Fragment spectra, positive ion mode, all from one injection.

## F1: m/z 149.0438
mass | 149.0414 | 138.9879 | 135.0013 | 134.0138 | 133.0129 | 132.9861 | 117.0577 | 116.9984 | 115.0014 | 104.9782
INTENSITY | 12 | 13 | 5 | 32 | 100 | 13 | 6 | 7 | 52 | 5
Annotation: Best ion formula, uncertain: C4H6N4NaO+. This scan alone may not settle the call. Eluted at 3.2 min.

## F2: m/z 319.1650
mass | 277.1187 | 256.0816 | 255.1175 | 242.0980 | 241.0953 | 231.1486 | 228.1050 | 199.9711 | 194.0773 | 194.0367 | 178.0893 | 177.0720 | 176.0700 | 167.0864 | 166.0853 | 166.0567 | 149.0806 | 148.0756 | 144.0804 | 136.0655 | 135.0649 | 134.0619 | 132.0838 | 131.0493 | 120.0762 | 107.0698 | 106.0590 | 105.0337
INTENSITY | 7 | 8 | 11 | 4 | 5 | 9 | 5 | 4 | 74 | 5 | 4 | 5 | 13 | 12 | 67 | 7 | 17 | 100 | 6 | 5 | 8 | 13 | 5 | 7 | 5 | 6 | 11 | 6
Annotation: C17H23N2O4+; most likely C17H22N2O4 as [M+H]+. No structure assigned. Eluted at 3.7 min.
Assigned peaks: 105.0337 C7H5O+ | 107.0698 C4H11O3+ | 131.0493 C9H7O+ | 135.0649 C5H11O4+ | 144.0804 C10H10N+ | 148.0756 C9H10NO+ | 166.0853 C9H12NO2+ | 176.0700 C10H10NO2+ | 231.1486 C14H19N2O+ (loss of C3H4O3) | 241.0953 C14H13N2O2+ (loss of C3H10O2)

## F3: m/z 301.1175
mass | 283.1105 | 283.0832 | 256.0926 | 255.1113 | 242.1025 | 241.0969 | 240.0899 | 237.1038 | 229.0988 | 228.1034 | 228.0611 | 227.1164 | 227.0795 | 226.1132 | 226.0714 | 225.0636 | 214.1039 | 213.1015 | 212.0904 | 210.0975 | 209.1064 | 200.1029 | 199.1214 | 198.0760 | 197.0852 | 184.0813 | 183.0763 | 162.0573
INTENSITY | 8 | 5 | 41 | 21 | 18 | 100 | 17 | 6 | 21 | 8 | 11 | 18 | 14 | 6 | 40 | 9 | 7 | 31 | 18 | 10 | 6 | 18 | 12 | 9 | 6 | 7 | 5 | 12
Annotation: C16H17N2O4+; most likely C16H16N2O4 as [M+H]+. No structure assigned. Eluted at 3.3 min.
Assigned peaks: 183.0763 C8H11N2O3+ | 198.0760 C9H12NO4+ | 199.1214 C13H15N2+ | 209.1064 C14H13N2+ (loss of C2H4O4) | 210.0975 C10H14N2O3+• | 212.0904 C10H14NO4+ (loss of C6H3N) | 213.1015 C13H13N2O+ (loss of C3H4O3) | 225.0636 C13H9N2O2+ (loss of C3H8O2) | 226.0714 C13H10N2O2+• | 227.0795 C13H11N2O2+ (loss of C3H6O2) | 227.1164 C14H15N2O+ (loss of C2H2O3) | 241.0969 C14H13N2O2+ (loss of C2H4O2) | 255.1113 C15H15N2O2+ (loss of CH2O2)

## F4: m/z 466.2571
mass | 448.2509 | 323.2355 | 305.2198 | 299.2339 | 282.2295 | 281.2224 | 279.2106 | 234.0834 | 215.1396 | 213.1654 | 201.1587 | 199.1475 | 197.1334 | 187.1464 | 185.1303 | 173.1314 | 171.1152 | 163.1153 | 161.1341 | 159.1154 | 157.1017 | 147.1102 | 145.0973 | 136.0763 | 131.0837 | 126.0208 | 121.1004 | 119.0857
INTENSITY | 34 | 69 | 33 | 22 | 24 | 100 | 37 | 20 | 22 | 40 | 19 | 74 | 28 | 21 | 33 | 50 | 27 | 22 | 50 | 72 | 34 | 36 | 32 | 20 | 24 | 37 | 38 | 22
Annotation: Small ions: 173.1314 C13H17+, 171.1152 C13H15+, 159.1154 C12H15+, 121.1004 C9H13+, 119.0857 C9H11+. No formula scored well. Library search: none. Eluted at 3.4 min.

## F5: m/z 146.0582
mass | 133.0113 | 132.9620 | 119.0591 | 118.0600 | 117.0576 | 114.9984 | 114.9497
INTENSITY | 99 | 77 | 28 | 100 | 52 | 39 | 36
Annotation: Best ion formula, uncertain: C7H9NNaO+. This scan alone may not settle the call. Some main peaks are unassigned, so the spectrum may be mixed. Eluted at 3.2 min.

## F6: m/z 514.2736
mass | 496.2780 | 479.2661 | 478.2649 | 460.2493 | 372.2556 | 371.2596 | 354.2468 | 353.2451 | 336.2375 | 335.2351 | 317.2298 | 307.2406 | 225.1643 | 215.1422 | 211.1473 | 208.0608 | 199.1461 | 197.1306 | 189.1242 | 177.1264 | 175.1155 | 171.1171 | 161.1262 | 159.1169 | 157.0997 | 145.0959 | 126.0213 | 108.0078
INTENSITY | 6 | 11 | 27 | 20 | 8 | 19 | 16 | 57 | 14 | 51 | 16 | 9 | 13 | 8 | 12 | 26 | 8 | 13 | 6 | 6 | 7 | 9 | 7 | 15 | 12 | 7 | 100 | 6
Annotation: Small ions: 159.1169 C12H15+, 157.0997 C12H13+, 145.0959 C6H13N2O2+. No formula scored well. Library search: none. Eluted at 3.6 min.

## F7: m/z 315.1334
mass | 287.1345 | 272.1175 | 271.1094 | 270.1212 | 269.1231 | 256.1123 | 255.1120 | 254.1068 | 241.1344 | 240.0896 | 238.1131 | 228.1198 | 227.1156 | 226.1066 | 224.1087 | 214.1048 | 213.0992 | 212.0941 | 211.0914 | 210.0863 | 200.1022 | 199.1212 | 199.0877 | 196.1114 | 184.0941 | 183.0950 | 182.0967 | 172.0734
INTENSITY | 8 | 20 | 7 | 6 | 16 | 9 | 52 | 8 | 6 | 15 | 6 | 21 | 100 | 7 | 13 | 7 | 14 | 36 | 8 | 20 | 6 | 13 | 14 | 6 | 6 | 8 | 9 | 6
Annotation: C17H19N2O4+; most likely C17H18N2O4 as [M+H]+. No structure assigned. This scan alone may not settle the call. Eluted at 3.8 min.
Assigned peaks: 196.1114 C14H14N+ | 199.1212 C13H15N2+ | 210.0863 C11H14O4+• | 212.0941 C13H12N2O+• | 226.1066 C11H16NO4+ (loss of C6H3N) | 227.1156 C14H15N2O+ (loss of C3H4O3) | 255.1120 C15H15N2O2+ (loss of C2H4O2)

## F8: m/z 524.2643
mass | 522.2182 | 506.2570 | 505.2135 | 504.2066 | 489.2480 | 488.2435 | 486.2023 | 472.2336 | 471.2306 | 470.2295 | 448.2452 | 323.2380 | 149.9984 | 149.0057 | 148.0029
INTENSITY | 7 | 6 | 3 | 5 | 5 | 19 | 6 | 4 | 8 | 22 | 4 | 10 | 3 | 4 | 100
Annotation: Tentatively CC(CC(=O)NCCS(=O)(=O)O)C1CCC2C3C(O)CC4CC(O)CCC4(C)C3CC(O)C12C or a related isomer (C25H43NO7S, [M+Na]+). Class: Steroids and steroid derivatives. Eluted at 3.4 min.

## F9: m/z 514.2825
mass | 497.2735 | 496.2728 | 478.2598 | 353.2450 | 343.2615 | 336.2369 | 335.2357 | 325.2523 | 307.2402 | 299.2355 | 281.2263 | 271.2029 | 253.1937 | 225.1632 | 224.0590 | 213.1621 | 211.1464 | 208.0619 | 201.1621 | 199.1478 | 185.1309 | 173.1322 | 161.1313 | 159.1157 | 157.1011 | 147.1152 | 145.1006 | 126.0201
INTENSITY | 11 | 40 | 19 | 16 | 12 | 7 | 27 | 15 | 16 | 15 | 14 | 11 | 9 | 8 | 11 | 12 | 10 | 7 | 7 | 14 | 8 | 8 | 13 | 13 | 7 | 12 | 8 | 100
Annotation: C26H44NO7S+; most likely C26H43NO7S as [M+H]+. No structure assigned. Class: Steroids and steroid derivatives. Eluted at 4.1 min.
Assigned peaks: 145.1006 C11H13+ | 147.1152 C11H15+ | 157.1011 C12H13+ | 159.1157 C12H15+ | 161.1313 C12H17+ | 173.1322 C13H17+ | 185.1309 C14H17+ | 199.1478 C15H19+ | 201.1621 C15H21+ | 208.0619 C7H14NO4S+ | 211.1464 C16H19+ | 213.1621 C16H21+ | 225.1632 C17H21+ | 253.1937 C19H25+ | 271.2029 C19H27O+ | 281.2263 C21H29+ | 299.2355 C21H31O+ | 307.2402 C23H31+ | 335.2357 C24H31O+ | 343.2615 C23H35O2+ | 353.2450 C24H33O2+ | 478.2598 C26H40NO5S+ (loss of 2 H2O) | 496.2728 C26H42NO6S+ (loss of H2O)
Chance of each structure for C26H43NO7S [M+H]+: 0.10 7-oxo-taurodeoxycholate, CC(CCC(=O)NCCS(=O)(=O)O)C1CCC2C3C(=O)CC4CC(O)CCC4(C)C3CC(O)C12C | 0.06 CC(C=CC(=O)NCCS(=O)(=O)O)C1CCC2C3C(O)C(O)C4CC(O)CCC4(C)C3CCC12C | 0.04 CC(CCC(=O)NCCS(=O)(=O)O)C1CCC2C3C(=O)C(O)C4CC(O)CCC4(C)C3CCC12C (in silico) | 0.03 CC(CCC(=O)NCCS(=O)(=O)O)C1CCC2C3C(O)C(=O)C4CC(O)CCC4(C)C3CCC12C (in silico) | 0.77 something else

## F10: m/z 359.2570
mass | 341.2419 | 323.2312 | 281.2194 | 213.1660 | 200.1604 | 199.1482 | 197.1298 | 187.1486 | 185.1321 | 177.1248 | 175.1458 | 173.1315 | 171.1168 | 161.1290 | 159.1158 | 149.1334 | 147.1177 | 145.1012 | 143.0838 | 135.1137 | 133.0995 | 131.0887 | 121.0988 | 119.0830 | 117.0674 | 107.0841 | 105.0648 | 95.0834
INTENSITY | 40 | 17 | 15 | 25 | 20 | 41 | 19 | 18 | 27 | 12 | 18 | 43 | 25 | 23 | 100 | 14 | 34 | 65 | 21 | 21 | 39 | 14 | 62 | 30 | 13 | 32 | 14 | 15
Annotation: The ion is C23H35O3+. Eluted at 4.1 min.

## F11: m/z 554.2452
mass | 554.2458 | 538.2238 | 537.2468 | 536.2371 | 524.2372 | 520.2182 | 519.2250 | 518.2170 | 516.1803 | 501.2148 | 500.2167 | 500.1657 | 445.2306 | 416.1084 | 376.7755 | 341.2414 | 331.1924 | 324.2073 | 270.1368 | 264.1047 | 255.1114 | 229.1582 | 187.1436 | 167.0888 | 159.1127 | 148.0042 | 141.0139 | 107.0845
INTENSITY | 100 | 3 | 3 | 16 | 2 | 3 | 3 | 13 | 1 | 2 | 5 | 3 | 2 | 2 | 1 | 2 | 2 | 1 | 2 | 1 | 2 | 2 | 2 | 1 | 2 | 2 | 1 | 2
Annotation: Small ions: 107.0845 C8H11+. Ranked ion formulas (unconfirmed): C30H37FN3O4S+ (score 0.10, explains 83%). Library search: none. Eluted at 3.8 min.

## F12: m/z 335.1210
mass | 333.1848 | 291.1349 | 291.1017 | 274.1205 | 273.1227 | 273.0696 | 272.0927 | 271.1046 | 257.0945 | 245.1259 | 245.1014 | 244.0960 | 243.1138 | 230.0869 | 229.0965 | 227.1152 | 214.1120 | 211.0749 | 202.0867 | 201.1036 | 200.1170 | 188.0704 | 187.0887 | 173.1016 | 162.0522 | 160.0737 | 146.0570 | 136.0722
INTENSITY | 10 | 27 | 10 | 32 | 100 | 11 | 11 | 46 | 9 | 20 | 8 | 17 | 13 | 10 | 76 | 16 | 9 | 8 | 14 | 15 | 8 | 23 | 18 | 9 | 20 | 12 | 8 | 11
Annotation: Neutral losses: CH2O2 + H2O to 271.1046. Small ions: 173.1016 C6H13N4O2+. No formula scored well. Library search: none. Eluted at 3.5 min.

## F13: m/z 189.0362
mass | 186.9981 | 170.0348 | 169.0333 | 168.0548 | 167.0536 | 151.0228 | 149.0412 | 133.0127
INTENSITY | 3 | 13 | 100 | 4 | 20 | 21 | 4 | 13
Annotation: Best ion formula, uncertain: C5H10NaO6+. Another ion of the same compound would help confirm this. Some main peaks are unassigned, so the spectrum may be mixed. Eluted at 3.2 min.

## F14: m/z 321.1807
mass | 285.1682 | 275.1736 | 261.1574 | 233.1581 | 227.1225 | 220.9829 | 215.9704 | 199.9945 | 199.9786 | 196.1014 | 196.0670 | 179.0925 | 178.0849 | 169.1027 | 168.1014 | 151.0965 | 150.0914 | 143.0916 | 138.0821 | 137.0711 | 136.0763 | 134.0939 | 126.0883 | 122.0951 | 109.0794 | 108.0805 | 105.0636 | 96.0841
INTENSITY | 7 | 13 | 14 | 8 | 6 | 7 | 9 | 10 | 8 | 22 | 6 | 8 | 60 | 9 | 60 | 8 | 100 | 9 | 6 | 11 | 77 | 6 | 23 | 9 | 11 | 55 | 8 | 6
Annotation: C17H25N2O4+; most likely C17H24N2O4 as [M+H]+. No structure assigned. Eluted at 3.8 min.
Assigned peaks: 108.0805 C7H10N+ | 122.0951 C8H12N+ | 137.0711 C7H9N2O+ | 150.0914 C9H12NO+ | 168.1014 C9H14NO2+ | 178.0849 C10H12NO2+ | 261.1574 C15H21N2O2+ (loss of C2H4O2) | 275.1736 C16H23N2O2+ (loss of CH2O2)

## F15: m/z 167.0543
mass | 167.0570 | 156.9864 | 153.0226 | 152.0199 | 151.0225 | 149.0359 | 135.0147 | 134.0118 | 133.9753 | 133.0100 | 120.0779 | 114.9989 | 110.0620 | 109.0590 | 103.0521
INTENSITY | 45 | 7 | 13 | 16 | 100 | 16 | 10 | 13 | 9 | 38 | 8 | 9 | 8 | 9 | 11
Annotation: Best ion formula, uncertain: C5H11O6+. This scan alone may not settle the call. Eluted at 3.2 min.

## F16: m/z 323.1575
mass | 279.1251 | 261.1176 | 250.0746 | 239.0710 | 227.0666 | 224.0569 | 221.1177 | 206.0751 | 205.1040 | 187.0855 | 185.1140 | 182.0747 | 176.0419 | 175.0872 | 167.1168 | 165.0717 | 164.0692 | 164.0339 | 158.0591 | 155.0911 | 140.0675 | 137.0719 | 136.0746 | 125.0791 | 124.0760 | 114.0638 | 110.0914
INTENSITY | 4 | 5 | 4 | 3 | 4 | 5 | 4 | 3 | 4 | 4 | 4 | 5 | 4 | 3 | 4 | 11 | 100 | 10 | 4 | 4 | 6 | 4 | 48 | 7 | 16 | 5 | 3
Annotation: Best ion formula, uncertain: C16H23N2O5+. This scan alone may not settle the call. Eluted at 3.1 min.
Assigned peaks: 124.0760 C7H10NO+ | 136.0746 C8H10NO+ | 158.0591 C10H8NO+ | 164.0339 C8H6NO3+ | 164.0692 C9H10NO2+ | 187.0855 C11H11N2O+

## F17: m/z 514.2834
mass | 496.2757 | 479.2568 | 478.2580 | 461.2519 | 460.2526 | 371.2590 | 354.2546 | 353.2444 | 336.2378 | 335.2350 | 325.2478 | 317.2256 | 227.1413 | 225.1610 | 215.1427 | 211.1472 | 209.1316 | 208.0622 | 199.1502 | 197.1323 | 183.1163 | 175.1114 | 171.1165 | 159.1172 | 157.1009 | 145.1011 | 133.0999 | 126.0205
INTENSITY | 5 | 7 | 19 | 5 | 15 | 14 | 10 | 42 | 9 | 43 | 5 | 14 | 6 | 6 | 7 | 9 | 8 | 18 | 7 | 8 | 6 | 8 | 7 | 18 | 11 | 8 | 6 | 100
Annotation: [M+H]+ of C26H43NO7S; best candidate, uncertain: 7-oxo-taurodeoxycholate, CC(CCC(=O)NCCS(=O)(=O)O)C1CCC2C3C(=O)CC4CC(O)CCC4(C)C3CC(O)C12C. Class: Steroids and steroid derivatives. Eluted at 3.6 min.
Assigned peaks: 126.0205 C2H8NO3S+ | 133.0999 C10H13+ | 145.1011 C11H13+ | 157.1009 C12H13+ | 171.1165 C13H15+ | 175.1114 C12H15O+ | 183.1163 C14H15+ | 197.1323 C15H17+ | 199.1502 C12H23S+ | 208.0622 C7H14NO4S+ | 209.1316 C16H17+ | 211.1472 C16H19+ | 215.1427 C15H19O+ | 227.1413 C16H19O+ | 317.2256 C24H29+ | 335.2350 C24H31O+ | 353.2444 C24H33O2+ | 371.2590 C21H39O3S+ | 461.2519 C23H41O7S+ (loss of C3H3N) | 478.2580 C26H40NO5S+ (loss of 2 H2O)
Chance of each structure for C26H43NO7S [M+H]+: 0.67 7-oxo-taurodeoxycholate, CC(CCC(=O)NCCS(=O)(=O)O)C1CCC2C3C(=O)CC4CC(O)CCC4(C)C3CC(O)C12C | 0.33 something else

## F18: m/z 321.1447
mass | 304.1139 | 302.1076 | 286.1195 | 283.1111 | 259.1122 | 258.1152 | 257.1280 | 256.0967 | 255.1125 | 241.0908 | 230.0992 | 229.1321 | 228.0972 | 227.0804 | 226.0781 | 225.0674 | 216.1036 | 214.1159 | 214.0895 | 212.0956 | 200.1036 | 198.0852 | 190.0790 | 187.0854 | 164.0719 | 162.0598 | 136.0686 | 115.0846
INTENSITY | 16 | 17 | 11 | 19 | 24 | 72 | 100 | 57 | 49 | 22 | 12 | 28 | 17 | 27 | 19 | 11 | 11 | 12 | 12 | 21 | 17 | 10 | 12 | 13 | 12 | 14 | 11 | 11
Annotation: Best ion formula, uncertain: C16H21N2O5+. Another ion of the same compound would help confirm this. Eluted at 3.5 min.

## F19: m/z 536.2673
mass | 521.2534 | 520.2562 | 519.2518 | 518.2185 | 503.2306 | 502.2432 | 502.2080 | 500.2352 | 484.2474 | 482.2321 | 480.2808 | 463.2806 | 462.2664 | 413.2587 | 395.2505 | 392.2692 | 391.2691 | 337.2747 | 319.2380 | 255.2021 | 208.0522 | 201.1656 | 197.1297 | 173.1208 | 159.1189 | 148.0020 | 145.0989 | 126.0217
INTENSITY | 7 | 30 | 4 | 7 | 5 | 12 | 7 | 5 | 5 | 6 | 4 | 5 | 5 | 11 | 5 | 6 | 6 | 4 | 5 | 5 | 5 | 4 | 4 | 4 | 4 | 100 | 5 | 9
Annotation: C26H43NNaO7S+; most likely C26H43NO7S as [M+Na]+. No structure assigned. This scan alone may not settle the call. Eluted at 4.1 min.
Assigned peaks: 126.0217 C2H8NO3S+ | 159.1189 C9H19S+ | 201.1656 C12H25S+ | 413.2587 C22H39NO4S+• | 462.2664 C26H40NO4S+ (loss of H3NaO3)

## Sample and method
Source given for the study: animalia
Mass spectrometer: maXis
Preparation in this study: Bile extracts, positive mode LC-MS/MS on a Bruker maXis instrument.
Method: positive mode LC-MS/MS, maXis
Material: bile
Data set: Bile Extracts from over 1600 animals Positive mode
Keywords: Bile Acids, Animals, Bile Salts
